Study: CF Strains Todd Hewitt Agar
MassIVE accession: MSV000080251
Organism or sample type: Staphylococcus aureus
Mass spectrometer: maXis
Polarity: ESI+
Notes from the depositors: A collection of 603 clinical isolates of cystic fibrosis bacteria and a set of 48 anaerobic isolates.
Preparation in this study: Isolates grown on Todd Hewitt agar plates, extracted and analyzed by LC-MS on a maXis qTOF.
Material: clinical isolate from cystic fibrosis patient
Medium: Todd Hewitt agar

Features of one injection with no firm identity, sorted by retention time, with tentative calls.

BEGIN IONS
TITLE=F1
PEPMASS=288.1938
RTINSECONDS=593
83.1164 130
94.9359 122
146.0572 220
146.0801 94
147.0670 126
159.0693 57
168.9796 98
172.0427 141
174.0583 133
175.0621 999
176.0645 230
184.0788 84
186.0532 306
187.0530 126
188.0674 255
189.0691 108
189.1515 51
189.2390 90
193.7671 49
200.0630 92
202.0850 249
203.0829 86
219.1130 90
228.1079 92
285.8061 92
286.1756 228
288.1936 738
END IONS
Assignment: Composition C18H26NO2+; not identified further. This scan alone may not settle the call.

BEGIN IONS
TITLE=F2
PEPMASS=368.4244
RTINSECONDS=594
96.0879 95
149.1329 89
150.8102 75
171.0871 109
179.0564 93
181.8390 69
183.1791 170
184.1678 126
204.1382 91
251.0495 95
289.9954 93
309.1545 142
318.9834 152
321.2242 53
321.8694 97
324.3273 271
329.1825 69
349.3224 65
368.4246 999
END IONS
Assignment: Ion formula probably C25H54N+. This scan alone may not settle the call.

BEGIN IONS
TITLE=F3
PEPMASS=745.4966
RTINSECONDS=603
199.8045 39
203.0490 34
249.1555 38
267.1778 58 C12H27O6+
291.9487 35
295.1597 36
362.1943 36
379.2335 60
380.2250 57
407.2934 54
447.2570 41
461.2230 37 C20H39NaO8P+
462.6953 41
491.3518 52 C26H52O6P+
504.3574 36
525.3536 35 C26H54O8P+
529.3668 86
530.4326 35
551.3694 129
553.3706 37
573.3462 86 C28H55NaO8P+ loss of C10H20O2
577.4102 36
607.3918 39
625.4493 44
628.4720 45
656.4710 39
663.4926 79
663.5955 37
664.4971 83
685.4743 384 C36H71NaO8P+ loss of C2H4O2
685.6123 35
686.4796 168
741.4523 45
741.9852 35
743.4647 67
745.4978 999 C38H75NaO10P+ precursor
END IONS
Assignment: Ion formula probably C38H75NaO10P+.

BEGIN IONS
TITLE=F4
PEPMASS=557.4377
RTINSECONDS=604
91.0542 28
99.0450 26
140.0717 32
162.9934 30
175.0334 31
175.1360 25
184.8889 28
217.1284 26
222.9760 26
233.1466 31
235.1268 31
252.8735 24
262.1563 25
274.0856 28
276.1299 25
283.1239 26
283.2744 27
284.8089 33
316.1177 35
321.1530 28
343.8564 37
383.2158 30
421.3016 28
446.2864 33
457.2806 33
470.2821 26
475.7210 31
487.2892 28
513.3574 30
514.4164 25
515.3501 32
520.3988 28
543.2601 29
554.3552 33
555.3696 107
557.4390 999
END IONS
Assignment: Small ions: 99.0450 C5H7O2+, 91.0542 C7H7+. Commonly read as 91.0542 (benzyl or tropylium), though other structures fit. No confident formula. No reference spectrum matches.

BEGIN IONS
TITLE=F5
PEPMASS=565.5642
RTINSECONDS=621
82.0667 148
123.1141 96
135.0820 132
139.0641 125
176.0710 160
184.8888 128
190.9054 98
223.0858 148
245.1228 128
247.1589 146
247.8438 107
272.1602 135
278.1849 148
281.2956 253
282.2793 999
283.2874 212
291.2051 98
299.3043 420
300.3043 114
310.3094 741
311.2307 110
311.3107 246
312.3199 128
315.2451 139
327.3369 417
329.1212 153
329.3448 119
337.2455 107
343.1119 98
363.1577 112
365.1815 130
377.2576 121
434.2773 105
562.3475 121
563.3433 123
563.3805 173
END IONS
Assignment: Composition C36H73N2O2+; not identified further. This scan alone may not settle the call.

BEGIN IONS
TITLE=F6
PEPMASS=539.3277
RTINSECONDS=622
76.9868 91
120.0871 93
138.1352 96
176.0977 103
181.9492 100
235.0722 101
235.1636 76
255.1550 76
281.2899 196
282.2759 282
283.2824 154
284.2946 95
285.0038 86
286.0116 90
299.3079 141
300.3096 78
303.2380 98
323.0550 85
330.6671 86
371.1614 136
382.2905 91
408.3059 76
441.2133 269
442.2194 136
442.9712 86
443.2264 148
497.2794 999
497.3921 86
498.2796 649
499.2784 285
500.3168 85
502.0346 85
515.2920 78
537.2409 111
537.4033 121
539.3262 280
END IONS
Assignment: Composition C31H49NaO4P+; not identified further. This ion alone may not settle the call. Much of the strong signal is not assigned to this ion.

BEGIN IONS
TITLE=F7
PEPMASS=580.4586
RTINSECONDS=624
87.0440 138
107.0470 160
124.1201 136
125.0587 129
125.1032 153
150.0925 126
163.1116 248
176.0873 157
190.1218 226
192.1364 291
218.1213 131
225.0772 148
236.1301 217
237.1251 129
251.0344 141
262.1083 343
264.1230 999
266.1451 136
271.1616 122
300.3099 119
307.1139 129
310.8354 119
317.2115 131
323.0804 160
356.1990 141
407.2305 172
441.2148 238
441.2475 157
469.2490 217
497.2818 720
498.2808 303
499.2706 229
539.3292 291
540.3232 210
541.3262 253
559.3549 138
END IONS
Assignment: Ion formula probably C34H62NO6+. This ion alone may not settle the call. Much of the strong signal is not assigned to this ion.

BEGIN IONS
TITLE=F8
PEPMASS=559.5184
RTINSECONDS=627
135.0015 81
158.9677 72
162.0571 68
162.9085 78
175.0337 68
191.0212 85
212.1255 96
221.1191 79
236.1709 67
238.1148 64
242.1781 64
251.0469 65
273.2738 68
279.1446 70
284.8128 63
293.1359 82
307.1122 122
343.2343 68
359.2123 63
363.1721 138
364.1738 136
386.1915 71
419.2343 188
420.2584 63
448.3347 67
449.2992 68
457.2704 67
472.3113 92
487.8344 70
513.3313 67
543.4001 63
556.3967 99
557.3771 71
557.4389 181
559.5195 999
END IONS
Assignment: Ion formula probably C34H68N2NaO2+. This ion alone may not settle the call.

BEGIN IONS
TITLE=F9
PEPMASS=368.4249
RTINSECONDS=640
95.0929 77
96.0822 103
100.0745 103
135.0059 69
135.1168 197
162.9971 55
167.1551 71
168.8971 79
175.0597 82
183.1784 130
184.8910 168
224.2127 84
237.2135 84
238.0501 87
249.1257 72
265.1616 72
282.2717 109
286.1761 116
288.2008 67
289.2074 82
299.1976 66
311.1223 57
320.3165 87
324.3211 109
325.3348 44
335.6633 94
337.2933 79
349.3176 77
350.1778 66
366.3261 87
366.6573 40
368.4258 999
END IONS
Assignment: Ion formula probably C25H54N+.

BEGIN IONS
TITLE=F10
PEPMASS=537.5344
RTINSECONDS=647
82.9426 87
133.1001 72 C10H13+
139.8930 94
162.0518 148
176.0765 71
184.8869 80
185.8878 98
221.0567 68
235.1573 73
241.0900 97
249.7662 71
281.2926 231 C18H37N2+
282.2780 999 C18H36NO+
283.2810 401
284.2986 65
299.3022 246 C18H39N2O+
300.3136 76
302.8329 83
311.1924 64
324.7972 65
330.1501 71
347.1784 89
357.9695 66
371.1550 66
380.3182 73
387.1447 77
389.4362 65
417.4058 62
423.2762 109
469.8426 75
499.3540 80
509.3880 75
534.3269 64
534.3747 77
534.9658 72
535.3945 190
END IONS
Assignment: Ion C34H69N2O2+, likely [M+H]+ of C34H68N2O2; structure open.
Chance of each structure for C34H68N2O2 [M+H]+: N-[2-(hexadecanoylamino)ethyl]hexadecanamide, CCCCCCCCCCCCCCCC(=O)NCCNC(=O)CCCCCCCCCCCCCCC 0.20; 2-hexyl-N-[2-(2-hexyldecanoylamino)ethyl]decanamide, CCCCCCCCC(CCCCCC)C(=O)NCCNC(=O)C(CCCCCC)CCCCCCCC 0.03; not listed 0.77

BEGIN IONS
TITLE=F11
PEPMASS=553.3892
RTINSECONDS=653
107.9660 68
131.0668 54
135.0045 77 C5H4NaO3+
184.8916 68
199.1503 72
204.8632 62
205.1051 64 C9H17O5+
210.0456 91
250.3100 93
264.1999 69
274.1678 54
276.2752 78
279.1740 81 C20H23O+
282.2749 53
282.8196 62
284.8156 78
298.3482 83
299.3523 53
311.1818 53
312.1658 55
313.0818 93
313.1795 999 C20H25O3+
314.1857 116
315.1681 66
345.1995 74
370.8831 64
375.0678 54
390.9991 63
453.0141 61
457.3061 67
534.9611 66
550.6302 206
551.5717 58
551.6291 282
551.6819 71
553.3901 233 C33H54NaO5+ precursor
END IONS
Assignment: [M+Na]+ of C33H54O5; a weak lead is vitamin e succinate, Cc1c(C)c2c(c(C)c1OC(=O)CCC(=O)O)CCC(C)(CCCC(C)CCCC(C)CCCC(C)C)O2 or something close to it. This scan alone may not settle the call.
Chance of each structure for C33H54O5 [M+Na]+: vitamin e succinate, Cc1c(C)c2c(c(C)c1OC(=O)CCC(=O)O)CCC(C)(CCCC(C)CCCC(C)CCCC(C)C)O2 0.53; not listed 0.47

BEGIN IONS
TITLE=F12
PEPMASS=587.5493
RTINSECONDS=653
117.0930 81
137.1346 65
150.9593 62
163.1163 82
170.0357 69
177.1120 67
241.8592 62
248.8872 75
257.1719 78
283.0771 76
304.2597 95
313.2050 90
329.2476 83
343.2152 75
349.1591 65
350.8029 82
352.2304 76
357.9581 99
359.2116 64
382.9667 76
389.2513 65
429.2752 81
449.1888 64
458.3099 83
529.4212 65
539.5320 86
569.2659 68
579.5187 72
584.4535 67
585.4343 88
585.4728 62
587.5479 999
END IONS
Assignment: Ion formula probably C36H72N2NaO2+. This ion alone may not settle the call.

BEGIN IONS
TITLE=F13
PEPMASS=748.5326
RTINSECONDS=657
85.0651 38 C5H9O+
132.1017 41 C6H14NO2+
158.9615 47
214.1741 40
228.0836 165 C8H15NNaO5+
297.1310 40
313.1779 52
330.2347 40
340.2140 91
341.2088 45
437.0159 41
449.2813 39
451.3062 40 C26H43O6+
469.2479 38
478.2737 41 C24H41NNaO7+
506.3682 50 C26H52NO8+
554.4060 94 C31H56NO7+ loss of C10H19NaO2
555.3965 66 C33H56NaO5+ loss of C8H19NO4
555.4214 41
576.3918 62
577.3873 72
628.1729 38
636.4157 83
649.5519 38
666.5353 66
667.5277 60
688.5112 555
688.5799 40
689.2560 38
689.5146 105
690.5166 58
744.5372 50
745.4720 41
745.5414 40
746.4812 48
748.5300 999 C41H75NNaO9+ precursor
END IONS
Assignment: Ion formula probably C41H75NNaO9+. This ion alone may not settle the call.

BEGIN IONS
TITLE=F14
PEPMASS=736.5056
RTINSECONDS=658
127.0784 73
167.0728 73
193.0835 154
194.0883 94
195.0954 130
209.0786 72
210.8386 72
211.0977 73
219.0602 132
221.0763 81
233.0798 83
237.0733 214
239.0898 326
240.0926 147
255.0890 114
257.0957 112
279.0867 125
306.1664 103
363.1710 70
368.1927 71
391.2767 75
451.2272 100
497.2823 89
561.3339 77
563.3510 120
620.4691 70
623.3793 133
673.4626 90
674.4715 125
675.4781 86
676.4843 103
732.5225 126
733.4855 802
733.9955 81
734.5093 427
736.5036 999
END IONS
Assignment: Mass differences fit C2H4O2 to 676.4843. No confident formula. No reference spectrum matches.

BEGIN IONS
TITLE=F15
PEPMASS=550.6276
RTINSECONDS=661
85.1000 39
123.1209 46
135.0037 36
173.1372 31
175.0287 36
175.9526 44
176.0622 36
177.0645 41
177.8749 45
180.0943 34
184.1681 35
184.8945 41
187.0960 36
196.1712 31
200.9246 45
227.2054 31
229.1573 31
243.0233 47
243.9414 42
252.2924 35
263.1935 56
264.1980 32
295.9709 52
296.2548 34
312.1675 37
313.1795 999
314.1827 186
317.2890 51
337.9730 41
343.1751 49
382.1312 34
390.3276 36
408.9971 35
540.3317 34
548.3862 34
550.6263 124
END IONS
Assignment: Ion formula probably C38H80N+. Much of the strong signal is not assigned to this ion.

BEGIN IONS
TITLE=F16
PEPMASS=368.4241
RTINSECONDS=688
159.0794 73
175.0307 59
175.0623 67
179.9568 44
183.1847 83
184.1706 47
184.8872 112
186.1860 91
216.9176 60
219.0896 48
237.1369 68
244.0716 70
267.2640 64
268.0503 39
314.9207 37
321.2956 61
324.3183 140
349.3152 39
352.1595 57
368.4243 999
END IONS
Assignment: Ion formula probably C25H54N+. This scan alone may not settle the call.
